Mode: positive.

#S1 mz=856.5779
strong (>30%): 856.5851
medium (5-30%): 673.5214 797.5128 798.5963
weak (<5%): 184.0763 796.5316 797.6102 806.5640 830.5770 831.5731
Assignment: Composition C48H84NNaO8P+; not identified further. Class: Glycerophospholipids. Confidence 0.91. It comes off at 388 s.
Peaks:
  184.0763: C12H10NO+
  673.5214: C45H69O4+
  797.5128: C45H75NaO8P+
  830.5770: C47H84NaO8P+•
  856.5851: C48H84NNaO8P+ (precursor)

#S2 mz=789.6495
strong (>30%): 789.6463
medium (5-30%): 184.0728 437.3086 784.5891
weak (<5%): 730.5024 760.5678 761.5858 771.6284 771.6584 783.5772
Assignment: Tentative composition C44H90N2O7P+. It comes off at 397 s.

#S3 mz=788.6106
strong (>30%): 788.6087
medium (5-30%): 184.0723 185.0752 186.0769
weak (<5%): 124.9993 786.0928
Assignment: Composition C44H85NO8P+; not identified further. Class: Glycerophospholipids. The selected precursor is its M+2 isotope peak. Confidence 0.96. It comes off at 410 s.

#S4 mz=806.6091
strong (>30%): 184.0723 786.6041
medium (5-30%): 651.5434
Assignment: Tentative composition C47H85NO7P+. It comes off at 410 s.
Peaks:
  184.0723: C5H15NO4P+
  651.5434: C40H76O4P+

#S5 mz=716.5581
strong (>30%): 716.5631
medium (5-30%): 339.2915 378.2778 575.5292 575.5555
weak (<5%): 184.0673 280.2992 325.2715 385.0108 392.2978
Assignment: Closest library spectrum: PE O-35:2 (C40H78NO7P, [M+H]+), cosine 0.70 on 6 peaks; too weak to name it. It comes off at 445 s.

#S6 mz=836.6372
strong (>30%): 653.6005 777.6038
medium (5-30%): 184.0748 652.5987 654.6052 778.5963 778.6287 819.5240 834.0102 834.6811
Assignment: Probably HexCer 41:1;O2, C47H91NO8, as [M+K]+. Another ion of the same compound would help confirm this. Confidence 0.83. It comes off at 490 s.
Peaks:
  184.0748: C12H10NO+
  653.6005: C43H82KO+
  777.6038: C45H86KO7+
  778.5963: C44H85KNO7+
  778.6287: C45H89KNO6+

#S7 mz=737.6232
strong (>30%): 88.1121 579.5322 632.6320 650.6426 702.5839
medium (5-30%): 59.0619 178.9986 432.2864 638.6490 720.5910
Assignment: Neutral losses: NH3 to 720.5910, H2O + NH3 to 702.5839. Low-mass fragments fit 88.1121 C5H14N+. It comes off at 528 s.

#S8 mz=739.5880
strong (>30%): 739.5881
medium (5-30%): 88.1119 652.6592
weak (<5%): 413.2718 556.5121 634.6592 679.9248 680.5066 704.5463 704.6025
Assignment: Tentative composition C45H80NaO6+. Another ion of the same compound would help confirm this. It comes off at 543 s.

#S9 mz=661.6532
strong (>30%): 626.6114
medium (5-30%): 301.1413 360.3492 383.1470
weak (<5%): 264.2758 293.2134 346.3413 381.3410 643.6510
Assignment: Tentative composition C44H85O3+. Another ion of the same compound would help confirm this. It comes off at 545 s.

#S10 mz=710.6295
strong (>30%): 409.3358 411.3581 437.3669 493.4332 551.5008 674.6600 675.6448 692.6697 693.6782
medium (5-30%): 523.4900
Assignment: Composition C43H84NO6+; not identified further. This scan alone may not settle the call. It comes off at 555 s.

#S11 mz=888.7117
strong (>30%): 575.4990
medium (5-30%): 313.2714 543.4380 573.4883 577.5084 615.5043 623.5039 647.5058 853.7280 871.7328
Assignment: Tentative composition C55H95NNaO6+. Another ion of the same compound would help confirm this. Confidence 0.62. It comes off at 569 s.
Peaks:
  313.2714: C19H37O3+
  573.4883: C37H65O4+
  623.5039: C41H67O4+
  647.5058: C43H67O4+

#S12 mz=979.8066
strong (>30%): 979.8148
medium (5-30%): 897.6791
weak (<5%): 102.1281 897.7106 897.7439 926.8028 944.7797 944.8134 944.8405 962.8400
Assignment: Low-mass fragments fit 102.1281 C6H16N+. It comes off at 589 s.

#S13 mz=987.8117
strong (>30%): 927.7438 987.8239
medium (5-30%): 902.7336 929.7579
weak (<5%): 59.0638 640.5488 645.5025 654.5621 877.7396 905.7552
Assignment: Tentative composition C63H107N2O6+. Another ion of the same compound would help confirm this. Confidence 0.73. It comes off at 610 s.
Peaks:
  640.5488: C38H74NO6+
  902.7336: C62H96NO3+
  905.7552: C59H101O6+
  927.7438: C61H99O6+
  929.7579: C61H101O6+

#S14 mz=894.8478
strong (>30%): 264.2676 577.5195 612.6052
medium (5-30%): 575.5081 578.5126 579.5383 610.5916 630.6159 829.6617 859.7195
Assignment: Tentative composition C56H112NO6+. Confidence 0.76. It comes off at 622 s.
Peaks:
  264.2676: C18H34N+

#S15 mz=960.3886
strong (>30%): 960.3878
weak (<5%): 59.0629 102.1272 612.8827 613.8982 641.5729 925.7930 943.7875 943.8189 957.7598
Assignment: Low-mass fragments fit 102.1272 C6H16N+. It comes off at 627 s.

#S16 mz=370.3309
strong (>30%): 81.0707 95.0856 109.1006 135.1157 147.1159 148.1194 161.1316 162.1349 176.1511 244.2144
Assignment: Low-mass fragments fit 161.1316 C12H17+, 147.1159 C11H15+, 109.1006 C8H13+, 95.0856 C7H11+, 81.0707 C6H9+. It comes off at 641 s.

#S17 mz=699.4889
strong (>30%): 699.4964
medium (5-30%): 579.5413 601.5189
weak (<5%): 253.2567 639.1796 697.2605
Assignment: C37H73NaO8P+; most likely C37H73O8P as [M+Na]+. No structure assigned. Class: Glycerophospholipids. Confidence 0.80. It comes off at 684 s.
Peaks:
  601.5189: C37H70NaO4+
  699.4964: C37H73NaO8P+ (precursor)

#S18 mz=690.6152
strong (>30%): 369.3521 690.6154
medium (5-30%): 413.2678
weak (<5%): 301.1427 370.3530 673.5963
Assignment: Tentatively the lipid CE 20:4 (C47H76O2, [M+NH4]+). Confidence 0.65. It comes off at 738 s.
Peaks:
  369.3521: C27H45+
  690.6154: C47H80NO2+ (precursor)

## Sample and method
Organism: Homo sapiens
This injection: method: reversed-phase LC-MS QTOF positive mode; clinical group: Normoglycemic; material: plasma; neuropathy: Neuropathy
Dataset: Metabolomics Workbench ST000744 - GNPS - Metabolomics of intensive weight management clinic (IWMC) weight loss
